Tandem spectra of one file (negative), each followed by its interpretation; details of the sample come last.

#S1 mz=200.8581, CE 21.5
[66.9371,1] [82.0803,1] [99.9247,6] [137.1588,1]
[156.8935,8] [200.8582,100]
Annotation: Reads as inorganic or metal-containing ion. Confidence 0.65. Observed at 20.0 min.

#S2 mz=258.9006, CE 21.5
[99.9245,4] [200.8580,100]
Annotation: Reads as inorganic or metal-containing ion. Confidence 0.65. Observed at 20.0 min.

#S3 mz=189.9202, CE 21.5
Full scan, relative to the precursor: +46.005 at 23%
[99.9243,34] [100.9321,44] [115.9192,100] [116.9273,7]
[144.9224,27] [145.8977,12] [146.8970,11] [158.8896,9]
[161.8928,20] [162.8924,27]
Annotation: Reads as inorganic or metal-containing ion. Confidence 0.80. Observed at 20.0 min.

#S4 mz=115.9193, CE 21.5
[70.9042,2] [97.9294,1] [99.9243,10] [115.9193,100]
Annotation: Reads as inorganic or metal-containing ion. This scan alone may not settle the call. Confidence 0.78. Observed at 20.0 min.

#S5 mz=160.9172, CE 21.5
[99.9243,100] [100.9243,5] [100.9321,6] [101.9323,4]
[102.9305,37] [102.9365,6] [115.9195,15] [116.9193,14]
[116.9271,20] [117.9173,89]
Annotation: Reads as inorganic or metal-containing ion. Confidence 0.80. The spectrum may be mixed. Observed at 20.0 min.

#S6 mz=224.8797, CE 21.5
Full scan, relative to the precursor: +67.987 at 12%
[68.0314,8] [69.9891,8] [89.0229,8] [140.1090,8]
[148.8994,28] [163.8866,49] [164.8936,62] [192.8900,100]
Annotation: Reads as inorganic or metal-containing ion. Confidence 0.80. Observed at 20.0 min.

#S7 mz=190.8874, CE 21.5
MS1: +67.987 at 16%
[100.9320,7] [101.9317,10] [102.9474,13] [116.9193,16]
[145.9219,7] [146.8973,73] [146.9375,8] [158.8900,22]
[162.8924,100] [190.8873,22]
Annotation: Reads as inorganic or metal-containing ion. Confidence 0.80. Observed at 20.0 min.

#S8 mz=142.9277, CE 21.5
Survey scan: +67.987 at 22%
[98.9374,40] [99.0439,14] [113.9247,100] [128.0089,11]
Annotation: Reads as inorganic or metal-containing ion. Confidence 0.80. Observed at 20.0 min.

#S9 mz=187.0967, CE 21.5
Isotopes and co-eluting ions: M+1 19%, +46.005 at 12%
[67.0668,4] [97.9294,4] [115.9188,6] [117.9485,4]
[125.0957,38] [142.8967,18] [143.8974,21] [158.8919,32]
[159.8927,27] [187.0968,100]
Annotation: Reads as inorganic or metal-containing ion. This scan alone may not settle the call. Confidence 0.78. Observed at 20.0 min.

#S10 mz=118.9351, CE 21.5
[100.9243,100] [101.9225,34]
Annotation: Reads as inorganic or metal-containing ion. This scan alone may not settle the call. Confidence 0.78. The spectrum may be mixed. Observed at 20.0 min.

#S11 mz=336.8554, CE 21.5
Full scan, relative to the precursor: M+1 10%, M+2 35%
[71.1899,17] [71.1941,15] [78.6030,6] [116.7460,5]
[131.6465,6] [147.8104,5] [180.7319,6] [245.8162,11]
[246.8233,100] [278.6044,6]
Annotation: Reads as inorganic or metal-containing ion. This scan alone may not settle the call. Confidence 0.78. Observed at 20.0 min.

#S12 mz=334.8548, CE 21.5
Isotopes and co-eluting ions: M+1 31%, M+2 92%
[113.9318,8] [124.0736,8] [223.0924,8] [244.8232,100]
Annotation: Reads as inorganic or metal-containing ion. Confidence 0.65. Observed at 20.1 min.

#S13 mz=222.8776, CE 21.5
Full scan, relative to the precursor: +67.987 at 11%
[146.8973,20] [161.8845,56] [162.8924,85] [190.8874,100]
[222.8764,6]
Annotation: Reads as inorganic or metal-containing ion. Confidence 0.80. Observed at 20.1 min.

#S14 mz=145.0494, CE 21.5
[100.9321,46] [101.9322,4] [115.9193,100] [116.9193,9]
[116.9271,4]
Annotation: Reads as inorganic or metal-containing ion. Confidence 0.80. The spectrum may be mixed. Observed at 20.1 min.

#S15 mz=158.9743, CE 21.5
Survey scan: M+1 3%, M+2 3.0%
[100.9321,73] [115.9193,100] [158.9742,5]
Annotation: Reads as inorganic or metal-containing ion. Confidence 0.80. Observed at 20.1 min.

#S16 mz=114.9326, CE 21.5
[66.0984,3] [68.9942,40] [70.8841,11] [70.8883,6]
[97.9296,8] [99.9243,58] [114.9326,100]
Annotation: Reads as inorganic or metal-containing ion. This scan alone may not settle the call. Confidence 0.78. Observed at 20.1 min.

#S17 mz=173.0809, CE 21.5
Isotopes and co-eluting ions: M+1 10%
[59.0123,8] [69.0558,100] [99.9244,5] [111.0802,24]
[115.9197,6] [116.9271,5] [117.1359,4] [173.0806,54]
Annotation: Reads as inorganic or metal-containing ion. This scan alone may not settle the call. Confidence 0.78. Observed at 20.1 min.

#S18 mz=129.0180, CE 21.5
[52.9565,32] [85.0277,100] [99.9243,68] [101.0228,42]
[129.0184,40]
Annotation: Reads as inorganic or metal-containing ion. This scan alone may not settle the call. Confidence 0.78. The spectrum may be mixed. Observed at 20.1 min.

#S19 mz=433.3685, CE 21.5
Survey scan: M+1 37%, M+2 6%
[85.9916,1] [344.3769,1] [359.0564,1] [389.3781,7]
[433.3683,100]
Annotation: Ion C28H49O3-, likely [M-H]- of C28H50O3; structure open. Confidence 0.73. Observed at 20.1 min.
Assigned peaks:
- m/z 389.3781 C27H49O- loss of CO2
- m/z 433.3683 C28H49O3- precursor

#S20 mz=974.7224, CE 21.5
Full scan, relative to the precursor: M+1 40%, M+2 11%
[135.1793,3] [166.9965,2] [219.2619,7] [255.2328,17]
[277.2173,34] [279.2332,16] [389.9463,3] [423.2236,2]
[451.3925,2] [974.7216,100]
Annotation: Ion C57H101NO9P-, likely [M-H]- of C57H102NO9P; structure open. Class: Glycerophospholipids. Confidence 0.93. Observed at 20.1 min.
Assigned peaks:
- m/z 255.2328 C16H31O2-
- m/z 277.2173 C18H29O2-
- m/z 279.2332 C18H31O2-
- m/z 451.3925 C25H56O4P-
- m/z 974.7216 C57H101NO9P- precursor
Candidates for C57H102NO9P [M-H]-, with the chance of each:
- CCC=CCC=CCC=CCCCCCCCC(=O)OC(COC(=O)CCCCCCCCCCCCCCC)COP(=O)(O)OCCNC(=O)CCCCCCCC=CCC=CCCCCC 30%
- CCC=CCC=CCC=CCCCCCCCC(=O)OCC(COP(=O)(O)OCCNC(=O)CCCCCCCC=CCC=CCCCCC)OC(=O)CCCCCCCCCCCCCCC 10%
- other 60%

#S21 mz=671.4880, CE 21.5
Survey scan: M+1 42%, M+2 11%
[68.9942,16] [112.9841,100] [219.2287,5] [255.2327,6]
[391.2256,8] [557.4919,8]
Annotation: Best ion formula, uncertain: C39H66F3O5-. Another ion of the same compound would help confirm this. Observed at 20.1 min.

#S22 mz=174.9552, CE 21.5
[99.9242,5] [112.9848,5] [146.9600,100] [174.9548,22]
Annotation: Best ion formula, uncertain: C4ClN2O4-. Confidence 0.63. Observed at 20.1 min.
Assigned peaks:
- m/z 146.9600 C3ClN2O3- loss of CO
- m/z 174.9548 C4ClN2O4- precursor
Candidates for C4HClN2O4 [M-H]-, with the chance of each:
- 1-chloro-1,3-diazinane-2,4,5,6-tetrone, O=C1NC(=O)N(Cl)C(=O)C1=O 13%
- O=C1NC(=O)C(=O)N(Cl)C1=O (in silico) 9%
- other 78%

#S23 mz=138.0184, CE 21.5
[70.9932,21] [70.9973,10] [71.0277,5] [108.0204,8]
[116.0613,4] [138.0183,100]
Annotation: Reads as inorganic or metal-containing ion. This scan alone may not settle the call. Confidence 0.78. Observed at 20.1 min.

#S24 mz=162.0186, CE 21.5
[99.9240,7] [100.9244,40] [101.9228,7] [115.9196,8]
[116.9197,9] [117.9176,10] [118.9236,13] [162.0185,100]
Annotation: Reads as inorganic or metal-containing ion. Confidence 0.80. The spectrum may be mixed. Observed at 20.1 min.

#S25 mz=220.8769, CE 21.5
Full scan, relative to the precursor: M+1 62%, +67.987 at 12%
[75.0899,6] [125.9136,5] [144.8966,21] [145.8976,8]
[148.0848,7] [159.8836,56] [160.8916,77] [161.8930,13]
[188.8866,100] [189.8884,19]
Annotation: Reads as inorganic or metal-containing ion. Confidence 0.80. Observed at 20.2 min.

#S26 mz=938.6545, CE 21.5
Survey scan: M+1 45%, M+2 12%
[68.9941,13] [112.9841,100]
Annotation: Best ion formula, uncertain: C50H93NNaO13-. Another ion of the same compound would help confirm this. Observed at 20.2 min.

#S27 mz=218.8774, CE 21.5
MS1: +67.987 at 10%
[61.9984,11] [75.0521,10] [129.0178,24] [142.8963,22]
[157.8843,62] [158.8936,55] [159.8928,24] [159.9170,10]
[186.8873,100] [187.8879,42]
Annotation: Reads as inorganic or metal-containing ion. Confidence 0.80. Observed at 20.2 min.

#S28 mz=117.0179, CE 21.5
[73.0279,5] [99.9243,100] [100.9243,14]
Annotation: Reads as inorganic or metal-containing ion. Confidence 0.80. The spectrum may be mixed. Observed at 20.2 min.

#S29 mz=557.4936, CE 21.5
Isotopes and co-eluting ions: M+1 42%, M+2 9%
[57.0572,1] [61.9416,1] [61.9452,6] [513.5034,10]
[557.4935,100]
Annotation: Ion C37H65O3-, likely [M-H]- of C37H66O3; structure open. Confidence 0.85. Observed at 20.2 min.
Assigned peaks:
- m/z 513.5034 C36H65O- loss of CO2
- m/z 557.4935 C37H65O3- precursor

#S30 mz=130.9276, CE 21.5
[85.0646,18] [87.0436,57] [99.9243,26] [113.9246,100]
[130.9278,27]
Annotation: Reads as inorganic or metal-containing ion. Confidence 0.80. The spectrum may be mixed. Observed at 20.2 min.

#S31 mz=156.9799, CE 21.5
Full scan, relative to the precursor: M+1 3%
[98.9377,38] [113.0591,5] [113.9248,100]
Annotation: Reads as inorganic or metal-containing ion. Confidence 0.80. Observed at 20.2 min.

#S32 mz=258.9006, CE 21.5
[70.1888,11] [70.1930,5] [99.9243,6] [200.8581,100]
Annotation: Reads as inorganic or metal-containing ion. This scan alone may not settle the call. Confidence 0.78. Observed at 20.2 min.

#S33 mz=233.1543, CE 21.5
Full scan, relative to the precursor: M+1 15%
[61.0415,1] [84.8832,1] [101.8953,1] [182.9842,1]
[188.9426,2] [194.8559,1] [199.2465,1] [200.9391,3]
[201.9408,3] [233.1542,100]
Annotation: Reads as inorganic or metal-containing ion. This scan alone may not settle the call. Confidence 0.78. Observed at 20.2 min.

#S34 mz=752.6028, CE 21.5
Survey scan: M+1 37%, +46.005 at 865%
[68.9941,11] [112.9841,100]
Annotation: Best ion formula, uncertain: C42H83NNaO8-. Another ion of the same compound would help confirm this. Observed at 20.2 min.

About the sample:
Species: Solanum lycopersicum
Instrument: Thermo Q Exactive Plus Orbitrap
Run details: extract: isopropanol/chloroform/methanol lipid extraction; method: C30 reversed phase, negative mode; strain: Moneymaker; material: roots; treatment: hypoxia (48 h waterlogging); chromatography: Reversed phase; Thermo Accucore C30 (150 x 2.1mm,2.6um)
Study: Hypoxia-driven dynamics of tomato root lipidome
